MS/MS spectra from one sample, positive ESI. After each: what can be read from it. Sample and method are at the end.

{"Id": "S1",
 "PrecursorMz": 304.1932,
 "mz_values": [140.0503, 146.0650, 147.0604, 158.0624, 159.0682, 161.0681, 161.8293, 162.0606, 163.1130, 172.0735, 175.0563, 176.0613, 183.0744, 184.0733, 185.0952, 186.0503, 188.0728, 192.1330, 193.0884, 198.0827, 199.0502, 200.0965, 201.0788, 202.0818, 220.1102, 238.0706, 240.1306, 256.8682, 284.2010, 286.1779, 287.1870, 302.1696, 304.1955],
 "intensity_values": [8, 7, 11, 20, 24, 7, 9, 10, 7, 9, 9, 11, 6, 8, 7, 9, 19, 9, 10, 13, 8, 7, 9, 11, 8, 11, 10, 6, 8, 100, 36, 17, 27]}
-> Ion formula probably C18H26NO3+. tR 3.9 min.
Annotated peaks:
286.1779 C18H24NO2+
220.1102 C16H14N+
185.0952 C13H13O+
163.1130 C11H15O+
140.0503 C10H6N+

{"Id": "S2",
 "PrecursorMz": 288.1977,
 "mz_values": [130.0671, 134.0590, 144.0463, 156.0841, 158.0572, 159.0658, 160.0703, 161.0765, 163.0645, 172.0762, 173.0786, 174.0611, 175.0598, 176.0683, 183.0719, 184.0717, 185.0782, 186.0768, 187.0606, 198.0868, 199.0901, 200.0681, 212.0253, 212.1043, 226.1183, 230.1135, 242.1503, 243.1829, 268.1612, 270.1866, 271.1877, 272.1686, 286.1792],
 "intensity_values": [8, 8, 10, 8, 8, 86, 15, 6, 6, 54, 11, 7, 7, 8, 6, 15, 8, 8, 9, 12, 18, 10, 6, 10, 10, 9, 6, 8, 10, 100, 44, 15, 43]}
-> Ion formula probably C18H26NO2+. This scan alone may not settle the call. Much of the strong signal is not assigned to this ion. tR 3.7 min.

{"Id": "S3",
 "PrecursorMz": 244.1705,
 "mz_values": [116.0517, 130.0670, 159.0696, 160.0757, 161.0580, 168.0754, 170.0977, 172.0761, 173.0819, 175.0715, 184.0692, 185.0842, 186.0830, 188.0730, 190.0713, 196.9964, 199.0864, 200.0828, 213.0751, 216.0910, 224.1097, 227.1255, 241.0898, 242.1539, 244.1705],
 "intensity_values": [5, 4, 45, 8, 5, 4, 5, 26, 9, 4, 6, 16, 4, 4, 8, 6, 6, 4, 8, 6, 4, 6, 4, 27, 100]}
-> C16H22NO+; most likely C16H21NO as [M+H]+. No structure assigned. tR 3.8 min.

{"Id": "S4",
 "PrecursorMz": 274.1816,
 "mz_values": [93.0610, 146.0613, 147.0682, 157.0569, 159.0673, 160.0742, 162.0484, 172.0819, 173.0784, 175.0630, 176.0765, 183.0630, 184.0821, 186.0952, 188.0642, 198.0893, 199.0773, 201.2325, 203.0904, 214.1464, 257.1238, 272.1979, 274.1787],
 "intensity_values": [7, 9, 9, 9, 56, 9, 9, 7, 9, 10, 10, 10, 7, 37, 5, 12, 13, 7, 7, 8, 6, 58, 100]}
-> Ion formula probably C17H24NO2+. Another ion of the same compound would help confirm this. tR 3.7 min.

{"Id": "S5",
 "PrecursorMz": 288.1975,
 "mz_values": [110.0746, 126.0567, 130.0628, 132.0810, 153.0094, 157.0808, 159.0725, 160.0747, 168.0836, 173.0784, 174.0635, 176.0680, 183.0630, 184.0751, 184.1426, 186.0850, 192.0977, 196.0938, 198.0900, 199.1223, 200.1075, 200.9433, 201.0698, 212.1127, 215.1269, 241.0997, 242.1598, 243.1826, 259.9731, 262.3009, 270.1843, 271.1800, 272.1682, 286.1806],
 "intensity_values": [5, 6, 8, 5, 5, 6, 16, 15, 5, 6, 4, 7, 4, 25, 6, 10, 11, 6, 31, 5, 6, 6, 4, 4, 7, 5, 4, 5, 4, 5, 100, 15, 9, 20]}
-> Ion formula probably C18H26NO2+. tR 3.7 min.

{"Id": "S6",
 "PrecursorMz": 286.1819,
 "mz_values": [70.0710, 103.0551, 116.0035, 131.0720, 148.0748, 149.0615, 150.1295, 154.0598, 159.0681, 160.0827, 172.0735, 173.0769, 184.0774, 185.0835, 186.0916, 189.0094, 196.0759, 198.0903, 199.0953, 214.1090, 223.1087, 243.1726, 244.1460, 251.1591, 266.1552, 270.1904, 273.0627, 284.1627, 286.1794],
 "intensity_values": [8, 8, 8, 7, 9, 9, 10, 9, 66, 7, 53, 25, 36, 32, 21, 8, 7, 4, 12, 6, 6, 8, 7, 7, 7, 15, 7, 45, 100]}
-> Ion formula probably C18H24NO2+. This scan alone may not settle the call. tR 3.3 min.

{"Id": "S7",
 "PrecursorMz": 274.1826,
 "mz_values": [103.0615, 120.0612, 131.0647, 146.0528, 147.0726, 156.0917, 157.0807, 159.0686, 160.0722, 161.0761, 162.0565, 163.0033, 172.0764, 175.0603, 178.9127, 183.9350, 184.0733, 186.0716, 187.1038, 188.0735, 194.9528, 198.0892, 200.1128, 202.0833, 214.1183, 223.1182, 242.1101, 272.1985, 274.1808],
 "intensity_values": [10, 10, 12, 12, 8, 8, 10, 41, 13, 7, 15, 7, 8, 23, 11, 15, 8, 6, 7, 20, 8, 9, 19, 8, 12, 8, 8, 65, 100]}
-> Ion formula probably C17H24NO2+. This scan alone may not settle the call. Much of the strong signal is not assigned to this ion. tR 3.8 min.

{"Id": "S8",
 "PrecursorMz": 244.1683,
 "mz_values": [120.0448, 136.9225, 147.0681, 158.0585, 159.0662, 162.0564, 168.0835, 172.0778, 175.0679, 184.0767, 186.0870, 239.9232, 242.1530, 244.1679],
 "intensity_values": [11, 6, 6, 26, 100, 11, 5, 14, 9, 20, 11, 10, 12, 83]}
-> Ion formula probably C16H22NO+. This scan alone may not settle the call. tR 3.7 min.
Annotated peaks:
244.1679 C16H22NO+ (precursor)
158.0585 C10H8NO+
120.0448 C7H6NO+
Chance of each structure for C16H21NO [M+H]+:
HHQ, CCCCCCCc1cc(=O)c2ccccc2[nH]1, p=12%
2-(5-methylhexyl)-1H-quinolin-4-one, CC(C)CCCCc1cc(=O)c2ccccc2[nH]1, p=11%
other, p=77%

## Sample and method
Source: Pseudomonas aeruginosa
Instrument: microTOF LC
Strain: PA14
Genotype: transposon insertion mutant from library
Extract: ethyl acetate/methanol
Project: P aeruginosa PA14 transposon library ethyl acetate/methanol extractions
